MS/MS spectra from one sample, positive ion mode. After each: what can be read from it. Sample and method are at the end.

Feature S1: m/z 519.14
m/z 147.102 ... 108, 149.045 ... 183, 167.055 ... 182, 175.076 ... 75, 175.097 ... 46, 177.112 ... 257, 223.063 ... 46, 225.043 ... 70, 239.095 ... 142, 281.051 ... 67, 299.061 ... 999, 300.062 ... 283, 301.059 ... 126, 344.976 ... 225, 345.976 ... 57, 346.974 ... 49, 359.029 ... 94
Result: Reads as siloxane background ion. It comes off at 4.8 min.

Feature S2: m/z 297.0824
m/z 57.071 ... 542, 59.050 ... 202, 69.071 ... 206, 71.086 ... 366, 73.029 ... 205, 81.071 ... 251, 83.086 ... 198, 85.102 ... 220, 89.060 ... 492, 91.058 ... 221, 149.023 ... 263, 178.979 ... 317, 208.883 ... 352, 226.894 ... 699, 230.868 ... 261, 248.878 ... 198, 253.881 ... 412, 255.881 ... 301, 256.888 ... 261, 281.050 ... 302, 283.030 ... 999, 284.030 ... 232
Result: Small ions: 89.060 C4H9O2+, 85.102 C6H13+, 83.086 C6H11+, 81.071 C6H9+, 73.029 C3H5O2+, 71.086 C5H11+, 69.071 C5H9+, 59.050 C3H7O+, 57.071 C4H9+. Commonly read as 89.060 (polyethylene glycol unit), though other structures fit. No confident formula. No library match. It comes off at 4.8 min.

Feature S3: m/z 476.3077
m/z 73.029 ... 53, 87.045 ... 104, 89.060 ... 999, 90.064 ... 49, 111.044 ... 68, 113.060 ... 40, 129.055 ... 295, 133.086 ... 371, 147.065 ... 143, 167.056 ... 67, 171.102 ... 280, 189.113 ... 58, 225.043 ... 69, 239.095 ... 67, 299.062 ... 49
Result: Small ions: 129.055 C6H9O3+, 111.044 C6H7O2+, 89.060 C4H9O2+, 87.045 C4H7O2+, 73.029 C3H5O2+. Commonly read as 89.060 (polyethylene glycol unit), though other structures fit. No confident formula. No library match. It comes off at 4.8 min.

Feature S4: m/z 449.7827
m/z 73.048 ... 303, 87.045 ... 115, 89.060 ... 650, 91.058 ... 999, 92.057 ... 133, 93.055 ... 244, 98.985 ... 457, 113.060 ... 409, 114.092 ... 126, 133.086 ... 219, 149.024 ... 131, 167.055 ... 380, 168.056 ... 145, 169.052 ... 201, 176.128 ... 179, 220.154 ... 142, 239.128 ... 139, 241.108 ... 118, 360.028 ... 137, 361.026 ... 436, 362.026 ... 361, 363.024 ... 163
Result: Small ions: 168.056 C10H6N3+, 114.092 C6H12NO+, 113.060 C6H9O2+, 93.055 C3H9O3+, 89.060 C4H9O2+, 87.045 C4H7O2+. Commonly read as 89.060 (polyethylene glycol unit), though other structures fit. No confident formula. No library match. It comes off at 4.8 min.

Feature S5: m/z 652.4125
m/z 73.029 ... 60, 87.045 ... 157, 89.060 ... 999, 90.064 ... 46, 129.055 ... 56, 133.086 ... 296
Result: Small ions: 133.086 C6H13O3+, 129.055 C6H9O3+, 89.060 C4H9O2+, 87.045 C4H7O2+, 73.029 C3H5O2+. Commonly read as 133.086 (polyethylene glycol unit), 89.060 (polyethylene glycol unit), though other structures fit. No confident formula. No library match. It comes off at 4.8 min.

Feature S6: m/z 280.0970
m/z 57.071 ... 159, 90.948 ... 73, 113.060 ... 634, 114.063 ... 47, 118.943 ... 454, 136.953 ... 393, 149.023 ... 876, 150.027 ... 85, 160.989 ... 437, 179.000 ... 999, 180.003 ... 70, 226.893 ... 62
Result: Small ions: 113.060 C6H9O2+, 57.071 C4H9+. No confident formula. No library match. It comes off at 4.8 min.

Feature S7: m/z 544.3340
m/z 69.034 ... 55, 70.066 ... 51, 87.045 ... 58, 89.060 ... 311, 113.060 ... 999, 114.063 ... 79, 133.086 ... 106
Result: Small ions: 113.060 C6H9O2+, 89.060 C4H9O2+, 87.045 C4H7O2+, 70.066 C4H8N+, 69.034 C4H5O+. Commonly read as 89.060 (polyethylene glycol unit), though other structures fit. No confident formula. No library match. It comes off at 4.8 min.

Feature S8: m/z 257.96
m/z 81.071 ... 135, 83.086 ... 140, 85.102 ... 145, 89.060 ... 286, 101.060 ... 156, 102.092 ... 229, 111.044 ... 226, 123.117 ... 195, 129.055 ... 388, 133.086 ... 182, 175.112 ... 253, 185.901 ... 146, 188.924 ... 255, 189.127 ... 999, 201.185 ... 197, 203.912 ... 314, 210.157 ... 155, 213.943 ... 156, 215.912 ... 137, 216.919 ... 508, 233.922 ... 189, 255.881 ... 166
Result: No confident formula. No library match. It comes off at 4.8 min.

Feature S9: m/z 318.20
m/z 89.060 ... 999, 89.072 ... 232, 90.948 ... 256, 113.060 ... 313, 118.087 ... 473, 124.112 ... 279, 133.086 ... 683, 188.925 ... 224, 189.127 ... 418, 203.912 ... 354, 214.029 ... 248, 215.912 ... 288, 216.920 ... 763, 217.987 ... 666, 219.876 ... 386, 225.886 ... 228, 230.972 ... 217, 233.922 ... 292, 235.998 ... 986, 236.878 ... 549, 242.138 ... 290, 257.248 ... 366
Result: Small ions: 133.086 C6H13O3+, 124.112 C8H14N+, 118.087 C5H12NO2+, 113.060 C6H9O2+, 89.072 C3H9N2O+, 89.060 C4H9O2+. Commonly read as 133.086 (polyethylene glycol unit), 89.060 (polyethylene glycol unit), though other structures fit. No confident formula. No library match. It comes off at 4.9 min.

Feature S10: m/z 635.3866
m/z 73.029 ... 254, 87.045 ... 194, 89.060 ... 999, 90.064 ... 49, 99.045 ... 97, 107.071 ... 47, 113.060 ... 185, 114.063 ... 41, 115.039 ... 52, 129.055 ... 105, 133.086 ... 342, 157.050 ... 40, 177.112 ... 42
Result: Small ions: 129.055 C6H9O3+, 115.039 C5H7O3+, 113.060 C6H9O2+, 99.045 C5H7O2+, 89.060 C4H9O2+, 87.045 C4H7O2+, 73.029 C3H5O2+. Commonly read as 89.060 (polyethylene glycol unit), though other structures fit. No confident formula. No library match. It comes off at 4.9 min.

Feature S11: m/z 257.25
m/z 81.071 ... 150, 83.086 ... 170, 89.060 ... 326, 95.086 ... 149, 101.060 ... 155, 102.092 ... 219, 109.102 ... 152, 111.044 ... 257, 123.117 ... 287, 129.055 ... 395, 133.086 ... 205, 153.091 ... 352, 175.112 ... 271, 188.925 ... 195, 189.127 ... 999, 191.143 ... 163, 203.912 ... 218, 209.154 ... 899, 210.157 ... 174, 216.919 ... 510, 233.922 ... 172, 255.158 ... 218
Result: Small ions: 89.060 C4H9O2+, 83.086 C6H11+. Commonly read as 89.060 (polyethylene glycol unit), though other structures fit. No confident formula. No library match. It comes off at 4.9 min.

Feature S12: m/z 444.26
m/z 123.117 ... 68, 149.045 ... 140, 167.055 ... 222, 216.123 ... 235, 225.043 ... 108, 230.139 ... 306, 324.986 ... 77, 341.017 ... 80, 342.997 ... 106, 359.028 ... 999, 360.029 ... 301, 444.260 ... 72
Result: Reads as siloxane background ion. It comes off at 4.9 min.

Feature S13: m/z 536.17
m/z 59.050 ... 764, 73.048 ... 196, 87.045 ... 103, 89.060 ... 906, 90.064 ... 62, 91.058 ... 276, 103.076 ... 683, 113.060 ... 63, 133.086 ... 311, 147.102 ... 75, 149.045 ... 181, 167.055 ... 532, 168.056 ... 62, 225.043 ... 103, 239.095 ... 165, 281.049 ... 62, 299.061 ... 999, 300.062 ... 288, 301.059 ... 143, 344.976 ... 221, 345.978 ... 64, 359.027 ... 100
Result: Reads as siloxane background ion. This scan alone may not settle the call. It comes off at 4.9 min.

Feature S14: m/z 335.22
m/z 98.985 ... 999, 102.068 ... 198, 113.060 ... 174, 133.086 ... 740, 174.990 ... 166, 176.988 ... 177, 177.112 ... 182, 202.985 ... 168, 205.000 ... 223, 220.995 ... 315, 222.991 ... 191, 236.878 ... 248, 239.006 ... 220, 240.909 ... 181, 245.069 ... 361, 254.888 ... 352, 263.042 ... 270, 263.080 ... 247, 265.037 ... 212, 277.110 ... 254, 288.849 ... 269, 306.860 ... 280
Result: Small ions: 113.060 C6H9O2+. No confident formula. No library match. It comes off at 4.9 min.

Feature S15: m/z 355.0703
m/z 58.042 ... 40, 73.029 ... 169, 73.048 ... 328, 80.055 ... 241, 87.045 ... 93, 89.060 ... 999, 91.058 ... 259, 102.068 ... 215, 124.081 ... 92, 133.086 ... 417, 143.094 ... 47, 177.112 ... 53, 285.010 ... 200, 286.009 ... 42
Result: Small ions: 133.086 C6H13O3+, 89.060 C4H9O2+, 87.045 C4H7O2+, 73.029 C3H5O2+. Commonly read as 133.086 (polyethylene glycol unit), 89.060 (polyethylene glycol unit), though other structures fit. No confident formula. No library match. It comes off at 4.9 min.

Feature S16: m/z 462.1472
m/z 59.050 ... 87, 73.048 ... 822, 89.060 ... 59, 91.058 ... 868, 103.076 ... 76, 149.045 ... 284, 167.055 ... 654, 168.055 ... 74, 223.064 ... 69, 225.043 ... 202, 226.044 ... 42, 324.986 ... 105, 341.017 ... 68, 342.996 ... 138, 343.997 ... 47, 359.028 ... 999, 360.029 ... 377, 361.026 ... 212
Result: Reads as siloxane background ion. It comes off at 4.9 min.

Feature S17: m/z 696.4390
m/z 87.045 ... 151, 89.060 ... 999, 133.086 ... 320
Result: Small ions: 133.086 C6H13O3+, 89.060 C4H9O2+, 87.045 C4H7O2+. Commonly read as 133.086 (polyethylene glycol unit), 89.060 (polyethylene glycol unit), though other structures fit. No confident formula. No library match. It comes off at 4.9 min.

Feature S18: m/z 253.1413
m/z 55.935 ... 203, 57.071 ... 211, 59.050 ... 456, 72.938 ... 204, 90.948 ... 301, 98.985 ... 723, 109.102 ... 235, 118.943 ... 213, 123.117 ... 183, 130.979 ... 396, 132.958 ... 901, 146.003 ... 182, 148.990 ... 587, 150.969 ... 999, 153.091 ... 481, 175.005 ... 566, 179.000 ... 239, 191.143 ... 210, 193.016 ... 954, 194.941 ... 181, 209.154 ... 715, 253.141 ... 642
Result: Small ions: 123.117 C9H15+, 109.102 C8H13+, 59.050 C3H7O+. No confident formula. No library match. It comes off at 4.9 min.

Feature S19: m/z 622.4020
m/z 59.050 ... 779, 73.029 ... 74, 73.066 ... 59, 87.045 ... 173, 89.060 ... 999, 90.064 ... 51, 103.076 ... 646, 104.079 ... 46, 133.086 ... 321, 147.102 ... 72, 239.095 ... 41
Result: Small ions: 133.086 C6H13O3+, 103.076 C5H11O2+, 89.060 C4H9O2+, 87.045 C4H7O2+, 73.066 C4H9O+, 73.029 C3H5O2+, 59.050 C3H7O+. Commonly read as 133.086 (polyethylene glycol unit), 89.060 (polyethylene glycol unit), though other structures fit. No confident formula. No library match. It comes off at 4.9 min.

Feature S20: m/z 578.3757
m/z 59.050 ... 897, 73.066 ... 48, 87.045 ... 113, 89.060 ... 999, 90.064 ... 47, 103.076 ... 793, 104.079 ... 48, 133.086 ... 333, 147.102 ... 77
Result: Small ions: 133.086 C6H13O3+, 103.076 C5H11O2+, 89.060 C4H9O2+, 87.045 C4H7O2+, 59.050 C3H7O+. Commonly read as 133.086 (polyethylene glycol unit), 89.060 (polyethylene glycol unit), though other structures fit. No confident formula. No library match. It comes off at 4.9 min.

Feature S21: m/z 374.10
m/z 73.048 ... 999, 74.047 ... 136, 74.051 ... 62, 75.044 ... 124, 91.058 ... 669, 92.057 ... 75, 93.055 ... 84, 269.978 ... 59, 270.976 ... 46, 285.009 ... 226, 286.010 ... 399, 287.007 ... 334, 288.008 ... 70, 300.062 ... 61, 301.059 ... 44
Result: Reads as metal adduct ion. It comes off at 4.9 min.

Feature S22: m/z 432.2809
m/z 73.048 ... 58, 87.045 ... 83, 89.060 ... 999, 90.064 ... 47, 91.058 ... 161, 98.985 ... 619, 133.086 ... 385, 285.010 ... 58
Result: Small ions: 133.086 C6H13O3+, 89.060 C4H9O2+, 87.045 C4H7O2+. Commonly read as 133.086 (polyethylene glycol unit), 89.060 (polyethylene glycol unit), though other structures fit. No confident formula. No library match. It comes off at 4.9 min.

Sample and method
Organism or sample type: Theonella swinhoei
MS platform: Q Exactive
Preparation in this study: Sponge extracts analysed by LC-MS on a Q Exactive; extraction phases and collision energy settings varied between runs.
Study: Theonella swinhoei (white chemotype)
Repository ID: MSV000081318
